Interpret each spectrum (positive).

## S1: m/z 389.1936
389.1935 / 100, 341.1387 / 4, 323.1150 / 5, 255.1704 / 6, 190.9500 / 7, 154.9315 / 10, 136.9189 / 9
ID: Ion formula probably C20H30NaO6+. It comes off at 389 s.

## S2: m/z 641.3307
625.3421 / 25, 447.2611 / 20 C23H35N4O5+ loss of C14H10O, 430.2551 / 16, 429.2539 / 57 C28H33N2O2+, 413.2314 / 15, 412.2291 / 65, 310.1813 / 24 C20H24NO2+, 251.1615 / 15, 250.1596 / 100 C18H20N+, 233.1328 / 25 C18H17+, 197.0927 / 17 C9H13N2O3+, 180.1022 / 13 C10H14NO2+, 169.0968 / 96 C8H13N2O2+, 120.0808 / 49 C8H10N+
ID: Tentatively Cc1cccc(C)c1OCC(=O)NC(Cc1ccccc1)C(O)CC(Cc1ccccc1)NC(=O)C(C(C)C)n1ccc(=O)[nH]c1=O or a related isomer (C37H44N4O6, [M+H]+). Estimated probability 0.51. It comes off at 389 s.
Structure candidates for C37H44N4O6 [M+H]+, most likely first: Cc1cccc(C)c1OCC(=O)NC(Cc1ccccc1)C(O)CC(Cc1ccccc1)NC(=O)C(C(C)C)n1ccc(=O)[nH]c1=O (40%) | something else (60%)

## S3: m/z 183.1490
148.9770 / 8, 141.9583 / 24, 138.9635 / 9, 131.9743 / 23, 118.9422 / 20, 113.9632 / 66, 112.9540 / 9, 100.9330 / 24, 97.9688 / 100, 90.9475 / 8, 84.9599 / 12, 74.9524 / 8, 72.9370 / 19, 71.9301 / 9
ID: Likely inorganic or metal-containing ion. Estimated probability 0.80. It comes off at 833 s.

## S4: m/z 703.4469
700.5676 / 4, 663.4523 / 52, 607.3946 / 67, 552.3397 / 5, 551.3289 / 100 C34H48O4P+ loss of C8H17NaO, 495.2651 / 92, 439.2014 / 22, 383.1530 / 5, 355.0697 / 7 C17H17NaO5P+, 299.0611 / 5, 293.1367 / 4, 239.0941 / 5, 197.0726 / 7, 161.0209 / 4
ID: Ion formula probably C42H65NaO5P+. Estimated probability 0.87. It comes off at 702 s.

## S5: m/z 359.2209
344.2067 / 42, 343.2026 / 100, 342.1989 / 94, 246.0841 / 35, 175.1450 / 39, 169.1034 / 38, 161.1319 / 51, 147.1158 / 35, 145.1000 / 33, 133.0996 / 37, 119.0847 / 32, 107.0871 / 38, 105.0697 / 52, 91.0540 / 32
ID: Ion formula probably C20H32NaO4+. A better scan would help confirm this. It comes off at 368 s.

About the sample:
Source: Homo sapiens
Acquired on: maXis
Clinical group: HIV+, Lifetime MDD
Material: blood plasma
Mdd onset: After HIV
Project: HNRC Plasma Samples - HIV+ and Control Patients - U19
